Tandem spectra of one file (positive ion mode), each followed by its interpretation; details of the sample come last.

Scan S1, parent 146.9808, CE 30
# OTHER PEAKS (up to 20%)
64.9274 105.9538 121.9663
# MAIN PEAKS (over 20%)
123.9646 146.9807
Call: Probably not a sample metabolite as such: magnesium adduct ion, MgC2H4N2O2Cl+. RT = 385 s

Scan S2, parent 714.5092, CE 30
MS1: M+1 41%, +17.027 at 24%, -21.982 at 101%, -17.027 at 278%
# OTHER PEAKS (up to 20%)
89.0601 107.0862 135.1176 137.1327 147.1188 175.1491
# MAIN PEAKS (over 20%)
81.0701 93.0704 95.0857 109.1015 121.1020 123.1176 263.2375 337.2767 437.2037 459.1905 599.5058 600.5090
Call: Tentative composition C39H73NO8P+. RT = 385 s.
Annotated peaks: 337.2767: C24H35N+•; 263.2375: C18H31O+; 175.1491: C13H19+; 137.1327: C10H17+; 135.1176: C10H15+; 123.1176: C9H15+; 121.1020: C9H13+; 109.1015: C8H13+; 107.0862: C8H11+; 95.0857: C7H11+; 93.0704: C7H9+; 81.0701: C6H9+

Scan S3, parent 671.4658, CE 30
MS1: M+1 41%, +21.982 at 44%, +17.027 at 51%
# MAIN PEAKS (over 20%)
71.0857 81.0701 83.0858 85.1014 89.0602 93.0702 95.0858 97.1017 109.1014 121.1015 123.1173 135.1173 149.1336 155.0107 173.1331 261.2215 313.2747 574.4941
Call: Likely the lipid PA 34:3 (C37H67O8P, [M+H]+). RT = 386 s.
Annotated peaks: 313.2747: C19H37O3+; 261.2215: C18H29O+; 173.1331: C13H17+; 155.0107: C3H8O5P+; 149.1336: C11H17+; 135.1173: C10H15+; 123.1173: C9H15+; 121.1015: C9H13+; 109.1014: C8H13+; 97.1017: C7H13+; 95.0858: C7H11+; 93.0702: C7H9+; 85.1014: C6H13+; 83.0858: C6H11+; 81.0701: C6H9+; 71.0857: C5H11+

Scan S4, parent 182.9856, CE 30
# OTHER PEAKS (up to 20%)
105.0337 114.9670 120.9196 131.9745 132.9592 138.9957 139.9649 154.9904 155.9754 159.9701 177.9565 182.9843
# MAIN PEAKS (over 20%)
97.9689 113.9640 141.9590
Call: Likely inorganic or metal-containing ion. RT = 386 s

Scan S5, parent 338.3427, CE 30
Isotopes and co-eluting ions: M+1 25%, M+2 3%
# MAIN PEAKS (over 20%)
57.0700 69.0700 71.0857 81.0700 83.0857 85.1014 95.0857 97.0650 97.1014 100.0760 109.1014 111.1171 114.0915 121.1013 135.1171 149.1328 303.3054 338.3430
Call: Likely formula C22H43NO ([M+H]+, ion C22H44NO+). RT = 386 s.
Annotated peaks: 338.3430: C22H44NO+ precursor; 303.3054: C22H39+; 149.1328: C11H17+; 135.1171: C10H15+; 121.1013: C9H13+; 114.0915: C6H12NO+; 111.1171: C8H15+; 109.1014: C8H13+; 100.0760: C5H10NO+; 97.1014: C7H13+; 97.0650: C6H9O+; 95.0857: C7H11+; 85.1014: C6H13+; 83.0857: C6H11+; 81.0700: C6H9+; 71.0857: C5H11+; 69.0700: C5H9+; 57.0700: C4H9+

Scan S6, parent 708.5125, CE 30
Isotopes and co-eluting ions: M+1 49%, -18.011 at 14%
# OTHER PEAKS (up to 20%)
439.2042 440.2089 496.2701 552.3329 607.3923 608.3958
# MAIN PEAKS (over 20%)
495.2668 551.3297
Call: Candidate ion formulas, none certain: C44H71NO4P+ (score 0.12, explains 71%). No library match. RT = 386 s

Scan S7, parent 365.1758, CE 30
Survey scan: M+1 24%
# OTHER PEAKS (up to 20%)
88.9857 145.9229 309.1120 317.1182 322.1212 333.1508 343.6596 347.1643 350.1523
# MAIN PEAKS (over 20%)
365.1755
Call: Tentative composition C23H25O4+. RT = 386 s.
Annotated peaks: 365.1755: C23H25O4+ precursor; 350.1523: C22H22O4+•; 347.1643: C23H23O3+; 322.1212: C20H18O4+•; 317.1182: C21H17O3+; 309.1120: C19H17O4+
Chance of each structure for C23H24O4 [M+H]+: COc1ccc(-c2oc3c(CC=C(C)C)c(C)cc(O)c3c(=O)c2C)cc1: 0.06; 3-ethyl-2-methoxy-5,6-bis(4-methoxyphenyl)phenol, CCc1cc(-c2ccc(OC)cc2)c(-c2ccc(OC)cc2)c(O)c1OC: 0.04; other: 0.90

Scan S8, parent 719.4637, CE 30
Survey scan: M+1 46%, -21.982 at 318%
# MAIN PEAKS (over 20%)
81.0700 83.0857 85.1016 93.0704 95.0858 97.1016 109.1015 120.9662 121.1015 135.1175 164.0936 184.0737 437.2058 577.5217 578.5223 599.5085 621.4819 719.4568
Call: By mass alone: 164.0936 C7H10N5+, 135.1175 C10H15+, 121.1015 C9H13+, 109.1015 C8H13+, 97.1016 C7H13+, 95.0858 C7H11+, 93.0704 C7H9+, 85.1016 C6H13+, 83.0857 C6H11+, 81.0700 C6H9+. Formula: undetermined. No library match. RT = 386 s

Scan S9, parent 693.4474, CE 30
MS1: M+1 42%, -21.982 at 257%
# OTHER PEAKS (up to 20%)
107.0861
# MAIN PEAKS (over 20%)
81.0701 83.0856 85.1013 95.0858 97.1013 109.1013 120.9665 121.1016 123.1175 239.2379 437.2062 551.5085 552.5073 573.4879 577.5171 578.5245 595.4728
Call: Composition C37H67NaO8P+; not identified further. Likely class: Glycerophospholipids. RT = 386 s.
Annotated peaks: 595.4728: C37H64NaO4+; 573.4879: C35H66NaO4+; 437.2062: C21H35NaO6P+; 239.2379: C16H31O+; 123.1175: C9H15+; 121.1016: C9H13+; 109.1013: C8H13+; 107.0861: C8H11+; 97.1013: C7H13+; 95.0858: C7H11+; 85.1013: C6H13+; 83.0856: C6H11+; 81.0701: C6H9+

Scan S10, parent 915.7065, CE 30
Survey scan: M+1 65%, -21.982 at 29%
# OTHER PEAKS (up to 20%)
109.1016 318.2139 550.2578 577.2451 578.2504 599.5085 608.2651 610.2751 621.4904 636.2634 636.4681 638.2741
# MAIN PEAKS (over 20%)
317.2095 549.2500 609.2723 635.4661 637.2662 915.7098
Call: Tentative composition C57H96NaO7+. RT = 386 s

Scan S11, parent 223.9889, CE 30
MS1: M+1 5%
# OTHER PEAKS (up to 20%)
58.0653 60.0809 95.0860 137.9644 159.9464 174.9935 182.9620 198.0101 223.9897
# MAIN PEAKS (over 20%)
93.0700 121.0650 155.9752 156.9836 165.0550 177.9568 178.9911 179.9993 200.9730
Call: Likely inorganic or metal-containing ion. This scan alone may not settle the call. RT = 386 s

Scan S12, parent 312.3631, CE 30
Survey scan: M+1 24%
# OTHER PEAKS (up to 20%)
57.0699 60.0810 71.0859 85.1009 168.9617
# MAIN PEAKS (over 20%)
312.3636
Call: Composition C21H46N+; not identified further. This scan alone may not settle the call. RT = 386 s.
Annotated peaks: 312.3636: C21H46N+ precursor; 85.1009: C6H13+; 71.0859: C5H11+; 60.0810: C3H10N+; 57.0699: C4H9+

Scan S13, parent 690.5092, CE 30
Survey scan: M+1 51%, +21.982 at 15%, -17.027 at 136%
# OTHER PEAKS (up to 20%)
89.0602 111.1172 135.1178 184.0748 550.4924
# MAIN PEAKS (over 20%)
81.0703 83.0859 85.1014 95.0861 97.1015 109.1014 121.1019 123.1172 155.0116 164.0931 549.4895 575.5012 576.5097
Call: Composition C37H73NO8P+; not identified further. Likely class: Glycerophospholipids. RT = 386 s.
Annotated peaks: 549.4895: C35H65O4+; 184.0748: C5H15NO4P+; 164.0931: C6H14NO4+; 155.0116: C3H8O5P+; 135.1178: C10H15+; 123.1172: C9H15+; 121.1019: C9H13+; 111.1172: C8H15+; 109.1014: C8H13+; 97.1015: C7H13+; 95.0861: C7H11+; 85.1014: C6H13+; 83.0859: C6H11+; 81.0703: C6H9+

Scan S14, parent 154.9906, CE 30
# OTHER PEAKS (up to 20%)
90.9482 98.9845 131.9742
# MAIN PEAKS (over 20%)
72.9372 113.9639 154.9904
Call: Likely inorganic or metal-containing ion. RT = 387 s

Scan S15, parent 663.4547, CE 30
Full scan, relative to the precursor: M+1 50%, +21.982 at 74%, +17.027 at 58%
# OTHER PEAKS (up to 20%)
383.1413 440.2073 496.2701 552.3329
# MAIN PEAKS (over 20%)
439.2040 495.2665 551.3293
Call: [M+H]+ of C42H63O4P, probably Tris(2,4-di-tert-butylphenyl)phosphate, CC(C)(C)c1ccc(OP(=O)(Oc2ccc(C(C)(C)C)cc2C(C)(C)C)Oc2ccc(C(C)(C)C)cc2C(C)(C)C)c(C(C)(C)C)c1. RT = 387 s.
Annotated peaks: 551.3293: C34H48O4P+; 495.2665: C30H40O4P+; 439.2040: C26H32O4P+; 383.1413: C22H24O4P+
Chance of each structure for C42H63O4P [M+H]+: Tris(2,4-di-tert-butylphenyl)phosphate, CC(C)(C)c1ccc(OP(=O)(Oc2ccc(C(C)(C)C)cc2C(C)(C)C)Oc2ccc(C(C)(C)C)cc2C(C)(C)C)c(C(C)(C)C)c1: 0.83; other: 0.17

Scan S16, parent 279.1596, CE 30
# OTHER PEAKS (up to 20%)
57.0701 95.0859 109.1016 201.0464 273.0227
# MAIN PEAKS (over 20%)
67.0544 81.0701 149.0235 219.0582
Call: [M+H]+ of C16H22O4; a weak lead is Dibutyl phthalate, CCCCOC(=O)c1ccccc1C(=O)OCCCC or something close to it. Likely class: Benzene and substituted derivatives. The spectrum may be mixed. RT = 387 s.
Annotated peaks: 149.0235: C8H5O3+; 109.1016: C8H13+; 95.0859: C7H11+; 81.0701: C6H9+; 67.0544: C5H7+; 57.0701: C4H9+
Chance of each structure for C16H22O4 [M+H]+: Dibutyl phthalate, CCCCOC(=O)c1ccccc1C(=O)OCCCC: 0.64; Diisobutyl phthalate, CC(C)COC(=O)c1ccccc1C(=O)OCC(C)C: 0.08; other: 0.28

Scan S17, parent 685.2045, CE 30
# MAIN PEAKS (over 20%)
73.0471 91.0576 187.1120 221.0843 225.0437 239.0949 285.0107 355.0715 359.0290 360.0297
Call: Likely siloxane background ion. The spectrum may be mixed. RT = 387 s

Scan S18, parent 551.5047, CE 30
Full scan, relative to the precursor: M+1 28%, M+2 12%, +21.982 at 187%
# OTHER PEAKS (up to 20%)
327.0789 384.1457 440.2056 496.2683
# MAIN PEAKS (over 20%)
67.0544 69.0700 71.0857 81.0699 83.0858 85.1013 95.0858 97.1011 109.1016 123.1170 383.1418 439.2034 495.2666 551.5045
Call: Composition C35H67O4+; not identified further. RT = 387 s.
Annotated peaks: 551.5045: C35H67O4+ precursor; 123.1170: C9H15+; 109.1016: C8H13+; 97.1011: C7H13+; 95.0858: C7H11+; 85.1013: C6H13+; 83.0858: C6H11+; 81.0699: C6H9+; 71.0857: C5H11+; 69.0700: C5H9+; 67.0544: C5H7+

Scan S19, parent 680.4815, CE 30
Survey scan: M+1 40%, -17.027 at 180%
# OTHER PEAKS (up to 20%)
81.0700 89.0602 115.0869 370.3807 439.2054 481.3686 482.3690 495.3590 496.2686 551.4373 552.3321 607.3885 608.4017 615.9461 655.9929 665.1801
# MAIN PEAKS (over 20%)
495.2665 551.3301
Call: [M+NH4]+ of C42H63O4P; a weak lead is Tris(2,4-di-tert-butylphenyl)phosphate, CC(C)(C)c1ccc(OP(=O)(Oc2ccc(C(C)(C)C)cc2C(C)(C)C)Oc2ccc(C(C)(C)C)cc2C(C)(C)C)c(C(C)(C)C)c1 or something close to it. RT = 388 s.
Annotated peaks: 551.3301: C34H48O4P+; 495.2665: C30H40O4P+; 439.2054: C26H32O4P+; 81.0700: C6H9+
Chance of each structure for C42H63O4P [M+NH4]+: Tris(2,4-di-tert-butylphenyl)phosphate, CC(C)(C)c1ccc(OP(=O)(Oc2ccc(C(C)(C)C)cc2C(C)(C)C)Oc2ccc(C(C)(C)C)cc2C(C)(C)C)c(C(C)(C)C)c1: 0.42; tris(3,5-ditert-butylphenyl) phosphate, CC(C)(C)c1cc(OP(=O)(Oc2cc(C(C)(C)C)cc(C(C)(C)C)c2)Oc2cc(C(C)(C)C)cc(C(C)(C)C)c2)cc(C(C)(C)C)c1: 0.05; other: 0.53

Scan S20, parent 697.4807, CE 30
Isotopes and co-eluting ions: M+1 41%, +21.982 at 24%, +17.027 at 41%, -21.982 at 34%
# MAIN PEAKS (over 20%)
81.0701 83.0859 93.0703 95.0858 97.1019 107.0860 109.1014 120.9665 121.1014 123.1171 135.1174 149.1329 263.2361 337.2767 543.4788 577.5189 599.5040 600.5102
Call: A weak lead: PA 36:4, C39H69O8P, [M+H]+. This scan alone may not settle the call. RT = 388 s.
Annotated peaks: 599.5040: C39H67O4+; 577.5189: C37H69O4+; 543.4788: C36H63O3+; 149.1329: C11H17+; 135.1174: C10H15+; 123.1171: C9H15+; 121.1014: C9H13+; 109.1014: C8H13+; 107.0860: C8H11+; 97.1019: C7H13+; 95.0858: C7H11+; 93.0703: C7H9+; 83.0859: C6H11+; 81.0701: C6H9+

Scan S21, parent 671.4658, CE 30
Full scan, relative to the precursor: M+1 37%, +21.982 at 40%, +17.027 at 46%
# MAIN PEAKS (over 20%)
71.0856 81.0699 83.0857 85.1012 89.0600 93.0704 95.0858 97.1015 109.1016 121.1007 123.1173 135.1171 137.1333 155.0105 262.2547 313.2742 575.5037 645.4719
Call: Likely the lipid PA 34:3 (C37H67O8P, [M+H]+). This scan alone may not settle the call. RT = 388 s.
Annotated peaks: 575.5037: C37H67O4+; 313.2742: C19H37O3+; 155.0105: C3H8O5P+; 137.1333: C10H17+; 135.1171: C10H15+; 123.1173: C9H15+; 121.1007: C9H13+; 109.1016: C8H13+; 97.1015: C7H13+; 95.0858: C7H11+; 93.0704: C7H9+; 85.1012: C6H13+; 83.0857: C6H11+; 81.0699: C6H9+; 71.0856: C5H11+

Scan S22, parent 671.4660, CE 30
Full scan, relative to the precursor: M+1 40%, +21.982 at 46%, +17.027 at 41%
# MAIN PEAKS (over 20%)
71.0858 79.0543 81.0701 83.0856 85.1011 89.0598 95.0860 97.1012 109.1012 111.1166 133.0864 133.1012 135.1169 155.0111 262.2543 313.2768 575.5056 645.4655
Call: Likely the lipid PA 34:3 (C37H67O8P, [M+H]+). This scan alone may not settle the call. RT = 388 s.
Annotated peaks: 575.5056: C37H67O4+; 155.0111: C3H8O5P+; 135.1169: C10H15+; 133.1012: C10H13+; 111.1166: C8H15+; 109.1012: C8H13+; 97.1012: C7H13+; 95.0860: C7H11+; 85.1011: C6H13+; 83.0856: C6H11+; 81.0701: C6H9+; 79.0543: C6H7+; 71.0858: C5H11+

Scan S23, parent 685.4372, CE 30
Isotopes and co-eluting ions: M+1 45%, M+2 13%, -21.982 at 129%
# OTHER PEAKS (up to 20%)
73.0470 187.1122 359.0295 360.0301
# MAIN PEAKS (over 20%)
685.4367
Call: Likely siloxane background ion. This scan alone may not settle the call. RT = 389 s

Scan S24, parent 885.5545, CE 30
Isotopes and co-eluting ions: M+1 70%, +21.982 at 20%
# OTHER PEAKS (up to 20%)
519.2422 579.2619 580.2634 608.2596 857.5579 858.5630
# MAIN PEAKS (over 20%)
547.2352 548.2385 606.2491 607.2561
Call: [M+H]+ of C55H72N4O6; a weak lead is Pheophytin-b, C=Cc1c(C)c2cc3nc(c4c5[nH]c(cc6nc(cc1[nH]2)C(C=O)=C6CC)c(C)c5C(=O)C4C(=O)OC)C(CCC(=O)OCC=C(C)CCCC(C)CCCC(C)CCCC(C)C)C3C or something close to it. RT = 389 s.
Annotated peaks: 857.5579: C54H73N4O5+; 607.2561: C35H35N4O6+; 606.2491: C35H34N4O6+•; 579.2619: C34H35N4O5+; 547.2352: C33H31N4O4+
Chance of each structure for C55H72N4O6 [M+H]+: Pheophytin-b, C=Cc1c(C)c2cc3nc(c4c5[nH]c(cc6nc(cc1[nH]2)C(C=O)=C6CC)c(C)c5C(=O)C4C(=O)OC)C(CCC(=O)OCC=C(C)CCCC(C)CCCC(C)CCCC(C)C)C3C: 0.65; other: 0.35

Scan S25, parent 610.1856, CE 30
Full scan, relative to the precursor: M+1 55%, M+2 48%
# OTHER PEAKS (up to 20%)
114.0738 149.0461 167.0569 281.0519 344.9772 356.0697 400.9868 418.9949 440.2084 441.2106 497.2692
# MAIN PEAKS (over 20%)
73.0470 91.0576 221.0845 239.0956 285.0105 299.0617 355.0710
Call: By mass alone: 167.0569 C6H7N4O2+, 149.0461 C6H5N4O+. Formula: undetermined. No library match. RT = 389 s

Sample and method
Mass spectrometer: Thermo Orbitrap Exploris 120
Material: sterilized milk culture
Strain: isolate GR1
Method: positive ion mode
Treatment: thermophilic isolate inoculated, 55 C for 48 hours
Group: thermophile
Sample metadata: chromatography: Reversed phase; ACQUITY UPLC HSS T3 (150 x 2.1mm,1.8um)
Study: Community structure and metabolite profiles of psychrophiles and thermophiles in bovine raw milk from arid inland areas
